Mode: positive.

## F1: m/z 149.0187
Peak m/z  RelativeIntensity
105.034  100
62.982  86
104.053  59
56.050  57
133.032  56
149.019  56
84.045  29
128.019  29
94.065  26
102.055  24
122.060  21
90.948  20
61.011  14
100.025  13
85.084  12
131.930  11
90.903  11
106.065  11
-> Not annotated. Elutes at 0.4 min.

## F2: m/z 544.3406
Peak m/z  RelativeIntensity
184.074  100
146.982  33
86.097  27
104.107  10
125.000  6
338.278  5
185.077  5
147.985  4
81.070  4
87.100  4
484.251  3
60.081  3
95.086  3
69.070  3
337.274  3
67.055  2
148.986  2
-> Low-mass fragments fit 104.107 C5H14NO+, 86.097 C5H12N+. Elutes at 4.8 min.

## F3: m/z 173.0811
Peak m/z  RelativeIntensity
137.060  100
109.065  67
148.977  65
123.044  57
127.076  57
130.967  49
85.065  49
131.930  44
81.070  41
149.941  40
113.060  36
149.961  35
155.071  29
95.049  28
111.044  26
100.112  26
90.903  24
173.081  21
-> Ion C8H13O4+, likely [M+H]+ of C8H12O4; structure open. Elutes at 1.2 min.
Fragment ions: 81.070: C6H9+; 85.065: C5H9O+; 95.049: C6H7O+; 109.065: C7H9O+; 111.044: C6H7O2+; 113.060: C6H9O2+; 123.044: C7H7O2+; 127.076: C7H11O2+; 137.060: C8H9O2+; 155.071: C8H11O3+; 173.081: precursor

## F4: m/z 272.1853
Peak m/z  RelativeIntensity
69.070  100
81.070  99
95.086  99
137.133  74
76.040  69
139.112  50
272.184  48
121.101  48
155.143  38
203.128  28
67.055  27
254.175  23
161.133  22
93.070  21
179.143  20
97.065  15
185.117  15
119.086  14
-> A weak lead: FA 12:1;O amide of glycine, C14H25NO4, [M+H]+. Elutes at 4.0 min.
Fragment ions: 67.055: C5H7+; 69.070: C5H9+; 76.040: C2H6NO2+; 81.070: C6H9+; 93.070: C7H9+; 95.086: C7H11+; 97.065: C6H9O+; 119.086: C9H11+; 121.101: C9H13+; 137.133: C10H17+; 139.112: C9H15O+; 155.143: C10H19O+; 161.133: C12H17+; 179.143: C12H19O+; 185.117: C10H17O3+; 203.128: C10H19O4+; 254.175: C14H24NO3+; 272.184: precursor

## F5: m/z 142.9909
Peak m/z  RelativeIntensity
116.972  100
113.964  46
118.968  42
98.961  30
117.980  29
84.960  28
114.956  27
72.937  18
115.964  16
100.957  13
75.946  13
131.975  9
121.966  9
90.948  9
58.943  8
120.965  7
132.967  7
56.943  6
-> Reads as inorganic or metal-containing ion. Elutes at 4.5 min.

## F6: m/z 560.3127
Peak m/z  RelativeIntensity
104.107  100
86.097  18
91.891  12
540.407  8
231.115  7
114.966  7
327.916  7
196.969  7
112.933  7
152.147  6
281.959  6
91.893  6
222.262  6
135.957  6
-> Low-mass fragments fit 104.107 C5H14NO+, 86.097 C5H12N+. Possible markers: 104.107 (choline), 86.097 (leucine or isoleucine immonium). Elutes at 5.2 min.

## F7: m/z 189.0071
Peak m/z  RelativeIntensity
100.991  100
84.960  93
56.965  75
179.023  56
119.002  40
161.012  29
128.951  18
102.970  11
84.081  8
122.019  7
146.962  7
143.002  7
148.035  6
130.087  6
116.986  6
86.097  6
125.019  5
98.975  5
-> Likely calcium adduct ion: CaC5H9O5+. Elutes at 0.4 min.

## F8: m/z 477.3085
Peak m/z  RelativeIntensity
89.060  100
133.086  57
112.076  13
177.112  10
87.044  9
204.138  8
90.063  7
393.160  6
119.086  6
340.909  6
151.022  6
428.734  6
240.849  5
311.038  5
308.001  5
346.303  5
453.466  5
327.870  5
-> Low-mass fragments fit 133.086 C6H13O3+, 119.086 C9H11+, 112.076 C6H10NO+, 89.060 C4H9O2+, 87.044 C4H7O2+. Possible markers: 133.086 (polyethylene glycol unit), 89.060 (polyethylene glycol unit). Elutes at 2.4 min.

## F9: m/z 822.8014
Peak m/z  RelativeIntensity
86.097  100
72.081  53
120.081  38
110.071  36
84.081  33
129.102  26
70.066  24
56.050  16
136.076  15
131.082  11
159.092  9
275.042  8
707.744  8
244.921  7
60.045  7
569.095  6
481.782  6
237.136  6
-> Low-mass fragments fit 159.092 C10H11N2+, 136.076 C8H10NO+, 131.082 C5H11N2O2+, 129.102 C6H13N2O+, 120.081 C8H10N+, 110.071 C5H8N3+, 86.097 C5H12N+, 84.081 C5H10N+, 72.081 C4H10N+, 70.066 C4H8N+, 60.045 C2H6NO+, 56.050 C3H6N+. Possible markers: 136.076 (tyrosine immonium), 120.081 (phenylalanine immonium), 110.071 (histidine immonium). Elutes at 3.9 min.

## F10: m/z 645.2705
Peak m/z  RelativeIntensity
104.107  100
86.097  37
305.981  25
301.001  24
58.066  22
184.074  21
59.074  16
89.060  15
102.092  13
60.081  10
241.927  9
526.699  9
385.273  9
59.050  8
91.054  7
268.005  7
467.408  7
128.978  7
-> Low-mass fragments fit 104.107 C5H14NO+, 102.092 C5H12NO+, 91.054 C7H7+, 89.060 C4H9O2+, 86.097 C5H12N+, 60.081 C3H10N+, 59.050 C3H7O+, 58.066 C3H8N+. Possible markers: 104.107 (choline), 89.060 (polyethylene glycol unit). Elutes at 5.1 min.

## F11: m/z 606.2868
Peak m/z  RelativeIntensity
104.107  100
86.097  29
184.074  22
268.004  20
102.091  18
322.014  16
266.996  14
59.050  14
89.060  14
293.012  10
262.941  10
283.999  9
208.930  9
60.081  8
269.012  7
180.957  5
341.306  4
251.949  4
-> Low-mass fragments fit 104.107 C5H14NO+, 102.091 C5H12NO+, 89.060 C4H9O2+, 86.097 C5H12N+, 60.081 C3H10N+, 59.050 C3H7O+. Possible markers: 104.107 (choline). Elutes at 5.6 min.

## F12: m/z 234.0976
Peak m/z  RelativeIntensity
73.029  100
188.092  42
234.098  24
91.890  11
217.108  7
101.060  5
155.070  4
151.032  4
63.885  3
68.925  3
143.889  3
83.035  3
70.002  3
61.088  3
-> Ion C9H16NO6+, likely [M+H]+ of C9H15NO6; structure open. Likely class: Carboxylic acids and derivatives. Elutes at 6.0 min.
Fragment ions: 73.029: C3H5O2+; 101.060: C5H9O2+; 155.070: C8H11O3+; 188.092: C8H14NO4+; 234.098: precursor
Chance of each structure for C9H15NO6 [M+H]+: 2-[bis(2-formyloxyethyl)amino]ethyl formate, O=COCCN(CCOC=O)CCOC=O, p=46%; 3-[bis(2-formyloxyethyl)amino]propanoic acid, O=COCCN(CCOC=O)CCC(=O)O, p=4%; not listed, p=50%

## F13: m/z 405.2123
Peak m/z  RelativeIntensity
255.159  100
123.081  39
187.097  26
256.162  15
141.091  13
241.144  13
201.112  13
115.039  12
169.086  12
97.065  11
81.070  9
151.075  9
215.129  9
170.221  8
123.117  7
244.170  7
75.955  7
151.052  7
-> Ion formula probably C19H33O9+. Elutes at 3.4 min.
Fragment ions: 81.070: C6H9+; 97.065: C6H9O+; 115.039: C5H7O3+; 123.081: C8H11O+; 123.117: C9H15+; 141.091: C8H13O2+; 151.075: C9H11O2+; 169.086: C9H13O3+; 187.097: C9H15O4+; 201.112: C10H17O4+; 215.129: C11H19O4+; 241.144: C13H21O4+; 255.159: C14H23O4+

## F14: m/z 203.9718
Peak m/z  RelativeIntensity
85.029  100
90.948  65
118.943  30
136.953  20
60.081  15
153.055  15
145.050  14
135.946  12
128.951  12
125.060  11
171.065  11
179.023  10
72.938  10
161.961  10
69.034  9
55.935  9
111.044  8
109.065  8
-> Unassigned. Elutes at 0.4 min.

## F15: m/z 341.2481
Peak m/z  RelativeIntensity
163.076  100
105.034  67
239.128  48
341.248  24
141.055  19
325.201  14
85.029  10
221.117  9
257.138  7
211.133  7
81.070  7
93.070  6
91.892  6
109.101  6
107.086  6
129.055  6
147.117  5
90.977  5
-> Composition C23H33O2+; not identified further. A better scan would help confirm this. Elutes at 3.8 min.
Fragment ions: 81.070: C6H9+; 85.029: C4H5O2+; 93.070: C7H9+; 105.034: C7H5O+; 107.086: C8H11+; 109.101: C8H13+; 147.117: C11H15+; 163.076: C10H11O2+; 341.248: precursor
Chance of each structure for C23H36O4 [M+H-2H2O]+: Nor-3k, 7a-COOH, CC(CC(=O)O)C1CCC2C3C(O)CC4CC(=O)CCC4(C)C3CCC12C, p=26%; CC(CC(=O)O)C1CCC2C3C=CC4CC(O)CCC4(C)C3CC(O)C12C, p=5%; not listed, p=69%

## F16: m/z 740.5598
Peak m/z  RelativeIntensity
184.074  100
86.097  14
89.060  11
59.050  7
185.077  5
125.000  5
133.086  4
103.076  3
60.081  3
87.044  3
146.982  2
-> Likely the lipid PC O-34:4 (C42H78NO7P, [M+H]+). Elutes at 6.7 min.
Fragment ions: 59.050: C3H7O+; 86.097: C5H12N+; 125.000: C2H6O4P+; 184.074: C5H15NO4P+

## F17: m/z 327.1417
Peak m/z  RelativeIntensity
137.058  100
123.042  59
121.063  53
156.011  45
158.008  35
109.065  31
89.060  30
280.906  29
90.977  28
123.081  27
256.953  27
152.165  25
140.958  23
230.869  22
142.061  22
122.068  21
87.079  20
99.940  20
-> Ion formula probably C14H24NaO7+. A better scan would help confirm this. Elutes at 3.6 min.

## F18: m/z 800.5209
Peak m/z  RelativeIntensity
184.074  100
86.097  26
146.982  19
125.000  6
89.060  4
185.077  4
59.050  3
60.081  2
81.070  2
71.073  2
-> Ion formula probably C44H76NNaO8P+. Likely class: Glycerophospholipids. Elutes at 6.4 min.
Fragment ions: 86.097: C5H12N+; 146.982: C2H5NaO4P+

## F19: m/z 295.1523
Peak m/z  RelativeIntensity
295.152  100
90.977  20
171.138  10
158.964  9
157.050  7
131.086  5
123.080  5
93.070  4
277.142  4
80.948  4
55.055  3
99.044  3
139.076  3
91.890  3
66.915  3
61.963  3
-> Ion formula probably C14H24NaO5+. Another ion of the same compound would help confirm this. Elutes at 3.6 min.
Fragment ions: 55.055: C4H7+; 93.070: C7H9+; 99.044: C5H7O2+; 123.080: C8H11O+; 131.086: C10H11+; 139.076: C8H11O2+; 157.050: C7H9O4+; 171.138: C10H19O2+; 277.142: C14H22NaO4+; 295.152: precursor

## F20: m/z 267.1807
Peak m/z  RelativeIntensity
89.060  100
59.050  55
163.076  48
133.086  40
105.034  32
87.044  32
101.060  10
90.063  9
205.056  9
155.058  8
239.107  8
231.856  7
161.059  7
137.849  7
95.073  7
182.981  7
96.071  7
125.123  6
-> Ion C12H27O6+, likely [M+H]+ of C12H26O6; structure open. Likely class: Organooxygen compounds. A better scan would help confirm this. Elutes at 2.2 min.
Fragment ions: 59.050: C3H7O+; 87.044: C4H7O2+; 89.060: C4H9O2+; 101.060: C5H9O2+; 105.034: C7H5O+; 133.086: C6H13O3+
Chance of each structure for C12H26O6 [M+H]+: CC(O)COCCOCCOCCOCC(C)O, p=7%; CC(CO)OCCOCCOCCOC(C)CO, p=5%; OCCCOCCOCCOCCOCCCO, p=5%; CC(CO)OCC(C)OCCOCCOCCO (in silico), p=4%; CC(O)COC(C)COCCOCCOCCO (in silico), p=3%; not listed, p=76%

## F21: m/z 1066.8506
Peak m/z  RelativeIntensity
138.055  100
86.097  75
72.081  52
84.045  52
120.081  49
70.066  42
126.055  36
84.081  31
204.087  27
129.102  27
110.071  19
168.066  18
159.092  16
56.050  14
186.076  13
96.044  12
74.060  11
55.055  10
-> Low-mass fragments fit 168.066 C8H10NO3+, 159.092 C10H11N2+, 138.055 C7H8NO2+, 129.102 C6H13N2O+, 126.055 C6H8NO2+, 120.081 C8H10N+, 110.071 C5H8N3+, 96.044 C5H6NO+, 86.097 C5H12N+, 84.081 C5H10N+, 84.045 C4H6NO+, 74.060 C3H8NO+, 72.081 C4H10N+, 70.066 C4H8N+. Possible markers: 159.092 (tryptophan immonium), 120.081 (phenylalanine immonium), 110.071 (histidine immonium). Elutes at 4.1 min.

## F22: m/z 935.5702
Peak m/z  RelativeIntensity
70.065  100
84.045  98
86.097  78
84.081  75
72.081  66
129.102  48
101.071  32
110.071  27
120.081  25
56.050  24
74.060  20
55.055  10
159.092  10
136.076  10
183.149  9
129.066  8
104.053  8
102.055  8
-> Low-mass fragments fit 159.092 C10H11N2+, 136.076 C8H10NO+, 129.102 C6H13N2O+, 129.066 C5H9N2O2+, 120.081 C8H10N+, 110.071 C5H8N3+, 102.055 C4H8NO2+, 101.071 C4H9N2O+, 86.097 C5H12N+, 84.081 C5H10N+, 84.045 C4H6NO+, 74.060 C3H8NO+, 72.081 C4H10N+, 70.065 C4H8N+, 56.050 C3H6N+, 55.055 C4H7+. Possible markers: 120.081 (phenylalanine immonium), 110.071 (histidine immonium), 86.097 (leucine or isoleucine immonium). Elutes at 4.1 min.

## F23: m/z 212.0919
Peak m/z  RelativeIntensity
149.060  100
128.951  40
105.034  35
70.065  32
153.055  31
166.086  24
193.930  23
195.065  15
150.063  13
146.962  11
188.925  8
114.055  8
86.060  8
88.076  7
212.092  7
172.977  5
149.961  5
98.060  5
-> Ion C10H14NO4+, likely [M+H]+ of C10H13NO4; structure open. Elutes at 0.4 min.
Fragment ions: 70.065: C4H8N+; 86.060: C4H8NO+; 88.076: C4H10NO+; 98.060: C5H8NO+; 105.034: C7H5O+; 114.055: C5H8NO2+; 149.060: C9H9O2+; 153.055: C8H9O3+; 166.086: C9H12NO2+; 195.065: C10H11O4+; 212.092: precursor

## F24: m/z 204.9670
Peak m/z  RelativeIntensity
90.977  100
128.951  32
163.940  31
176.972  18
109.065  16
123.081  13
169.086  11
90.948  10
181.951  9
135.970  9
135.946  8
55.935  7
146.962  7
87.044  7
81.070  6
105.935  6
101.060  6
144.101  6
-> Losses from the precursor: CO to 176.972. Elutes at 0.2 min.

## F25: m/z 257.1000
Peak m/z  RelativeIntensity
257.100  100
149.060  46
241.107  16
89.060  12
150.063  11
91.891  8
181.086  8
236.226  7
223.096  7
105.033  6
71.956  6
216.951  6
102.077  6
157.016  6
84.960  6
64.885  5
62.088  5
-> Composition C10H18NaO6+; not identified further. Another ion of the same compound would help confirm this. Elutes at 2.0 min.

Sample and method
Source: Mus musculus
Acquired on: Q Exactive
Study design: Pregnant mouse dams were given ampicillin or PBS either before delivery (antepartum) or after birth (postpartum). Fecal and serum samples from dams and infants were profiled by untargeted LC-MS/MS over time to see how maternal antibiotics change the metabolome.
Material: serum
Method: C18 positive mode DDA Q Exactive
Project: Maternal Infant Mouse Antibiotics
